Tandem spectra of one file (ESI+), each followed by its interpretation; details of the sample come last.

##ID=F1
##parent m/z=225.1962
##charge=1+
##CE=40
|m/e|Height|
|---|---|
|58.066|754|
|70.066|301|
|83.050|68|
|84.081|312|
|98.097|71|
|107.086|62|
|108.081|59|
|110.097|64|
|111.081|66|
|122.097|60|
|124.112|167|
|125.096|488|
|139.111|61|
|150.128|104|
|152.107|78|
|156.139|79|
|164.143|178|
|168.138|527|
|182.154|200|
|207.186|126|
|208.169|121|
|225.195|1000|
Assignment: Losses from the precursor: H2O to 207.186. Fragments with one fitting formula: 152.107 C9H14NO+, 150.128 C10H16N+, 125.096 C8H13O+, 124.112 C8H14N+, 111.081 C7H11O+, 110.097 C7H12N+, 108.081 C7H10N+, 107.086 C8H11+, 98.097 C6H12N+, 84.081 C5H10N+, 83.050 C5H7O+, 70.066 C4H8N+. Often a marker: 84.081 (lysine or pipecolate immonium), 70.066 (proline immonium); isomers are possible. No formula scored well. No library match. Elutes at 817 s.

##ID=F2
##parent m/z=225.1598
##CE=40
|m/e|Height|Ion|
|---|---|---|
|58.066|1000|C3H8N+|
|70.066|428|C4H8N+|
|81.071|82|C6H9+|
|83.050|85|C5H7O+|
|84.081|428|C5H10N+|
|98.097|93|C6H12N+|
|107.086|81|C8H11+|
|110.097|80|C7H12N+|
|111.081|86|C7H11O+|
|124.112|211|C8H14N+|
|125.096|647|C8H13O+|
|139.112|88|C9H15O+ (loss of C3H6N2O)|
|150.128|126|C10H16N+ (loss of C2H5NO2)|
|152.107|116|C9H14NO+ (loss of C3H7NO)|
|153.112|87||
|156.139|97|C9H18NO+ (loss of C3H3NO)|
|164.143|258|C11H18N+ (loss of CH3NO2)|
|168.138|699|C10H18NO+ (loss of C2H3NO)|
|182.154|276|C11H20NO+ (loss of HNCO)|
|207.186|162||
|208.169|165||
|225.158|229||
Assignment: Ion formula probably C12H21N2O2+. This ion alone may not settle the call. The spectrum may be mixed. Elutes at 818 s.

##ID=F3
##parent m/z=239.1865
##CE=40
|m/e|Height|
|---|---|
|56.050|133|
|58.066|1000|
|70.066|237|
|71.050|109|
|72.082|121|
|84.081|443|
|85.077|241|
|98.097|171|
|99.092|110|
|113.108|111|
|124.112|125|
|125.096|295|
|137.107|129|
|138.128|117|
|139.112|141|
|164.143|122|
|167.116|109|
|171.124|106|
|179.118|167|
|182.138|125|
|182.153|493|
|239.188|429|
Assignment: Fragments with one fitting formula: 171.124 C7H15N4O+, 138.128 C9H16N+, 124.112 C8H14N+, 113.108 C6H13N2+, 99.092 C5H11N2+, 98.097 C6H12N+, 85.077 C4H9N2+, 84.081 C5H10N+, 72.082 C4H10N+, 70.066 C4H8N+. Often a marker: 84.081 (lysine or pipecolate immonium), 70.066 (proline immonium); isomers are possible. No formula scored well. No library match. The spectrum may be mixed. Elutes at 818 s.

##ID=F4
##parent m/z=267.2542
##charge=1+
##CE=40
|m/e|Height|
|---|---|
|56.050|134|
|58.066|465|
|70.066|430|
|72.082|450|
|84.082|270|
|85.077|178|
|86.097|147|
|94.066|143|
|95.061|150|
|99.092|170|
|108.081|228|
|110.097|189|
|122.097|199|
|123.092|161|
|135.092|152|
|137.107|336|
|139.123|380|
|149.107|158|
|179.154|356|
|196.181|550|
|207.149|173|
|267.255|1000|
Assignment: Fragments with one fitting formula: 137.107 C8H13N2+, 123.092 C7H11N2+, 110.097 C7H12N+, 108.081 C7H10N+, 99.092 C5H11N2+, 95.061 C5H7N2+, 94.066 C6H8N+, 86.097 C5H12N+, 85.077 C4H9N2+, 84.082 C5H10N+, 72.082 C4H10N+, 70.066 C4H8N+. Often a marker: 86.097 (leucine or isoleucine immonium), 84.082 (lysine or pipecolate immonium), 70.066 (proline immonium); isomers are possible. No formula scored well. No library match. The spectrum may be mixed. Elutes at 818 s.

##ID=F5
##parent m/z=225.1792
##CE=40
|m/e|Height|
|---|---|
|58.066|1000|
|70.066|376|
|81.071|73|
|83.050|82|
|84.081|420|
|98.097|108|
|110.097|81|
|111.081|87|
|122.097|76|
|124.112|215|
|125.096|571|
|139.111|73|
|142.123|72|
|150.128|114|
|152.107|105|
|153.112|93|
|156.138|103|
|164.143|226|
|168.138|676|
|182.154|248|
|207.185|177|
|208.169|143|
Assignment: No formula scored well. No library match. The spectrum may be mixed. Elutes at 820 s.

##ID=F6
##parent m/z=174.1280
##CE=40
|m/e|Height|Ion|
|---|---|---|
|55.055|25||
|58.066|216|C3H8N+|
|69.071|25||
|70.066|49|C4H8N+|
|83.086|26||
|85.066|94||
|98.097|69|C6H12N+ (loss of C6H4)|
|110.097|167|C7H12N+ (loss of C5H4)|
|111.081|30||
|114.092|47||
|116.107|26||
|128.107|212||
|132.081|26||
|138.091|79||
|144.081|165|C10H10N+ (loss of C2H6)|
|145.089|55||
|146.118|140||
|156.102|207||
|156.138|191||
|158.096|174|C11H12N+ (loss of CH4)|
|159.104|1000|C11H13N+•|
|174.128|729|C12H16N+ (precursor)|
Assignment: C12H16N+; most likely C12H15N as [M+H]+. No structure assigned. Elutes at 821 s.
Possible structures for C12H15N [M+H]+ (probability): 2,3,3,5-tetramethylindole, CC1=Nc2ccc(C)cc2C1(C)C (10%) | other (90%)

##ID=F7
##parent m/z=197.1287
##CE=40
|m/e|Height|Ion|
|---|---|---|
|56.050|274|C3H6N+|
|58.066|525|C3H8N+|
|70.066|690|C4H8N+|
|72.082|972|C4H10N+|
|84.081|440|C5H10N+|
|96.081|157|C6H10N+|
|99.092|350|C5H11N2+ (loss of C5H6O2)|
|108.081|171|C7H10N+ (loss of C3H7NO2)|
|110.061|241|C6H8NO+ (loss of C4H9NO)|
|110.097|548|C7H12N+ (loss of C3H5NO2)|
|111.081|509|C7H11O+ (loss of C3H6N2O)|
|112.076|239|C6H10NO+ (loss of C4H7NO)|
|124.112|193|C8H14N+ (loss of C2H3NO2)|
|125.096|422|C8H13O+ (loss of C2H4N2O)|
|126.092|352|C7H12NO+ (loss of C3H5NO)|
|136.112|447|C9H14N+ (loss of CH3NO2)|
|140.107|1000|C8H14NO+ (loss of C2H3NO)|
|150.128|176||
|154.123|666|C9H16NO+ (loss of HNCO)|
|179.154|987||
|180.138|506||
|197.128|835|C10H17N2O2+ (precursor)|
Assignment: Ion formula probably C10H17N2O2+. The spectrum may be mixed. Elutes at 821 s.
Possible structures for C10H16N2O2 [M+H]+ (probability): CC12CNCC(C)(CN(C=O)C1)C2=O (7%) | 4-ethyl-5-piperidin-4-yl-1,2-oxazol-3-one, CCc1c(C2CCNCC2)o[nH]c1=O (3%) | other (90%)

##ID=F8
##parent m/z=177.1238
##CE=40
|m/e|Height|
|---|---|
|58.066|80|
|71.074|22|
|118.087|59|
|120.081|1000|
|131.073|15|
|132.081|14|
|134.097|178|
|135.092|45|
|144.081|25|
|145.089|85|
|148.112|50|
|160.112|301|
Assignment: Fragments with one fitting formula: 118.087 C5H12NO2+. No formula scored well. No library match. The spectrum may be mixed. Elutes at 822 s.

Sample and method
Species: Mus musculus
Mass spectrometer: Thermo Q Exactive Plus Orbitrap
This injection: treatment: transverse aortic constriction; material: heart; method: positive ion mode, reversed phase C18; time: 8 weeks post-surgery; genotype: hepatocyte-specific Fgf21 knockout (Alb-Cre); surgery: TAC
Study: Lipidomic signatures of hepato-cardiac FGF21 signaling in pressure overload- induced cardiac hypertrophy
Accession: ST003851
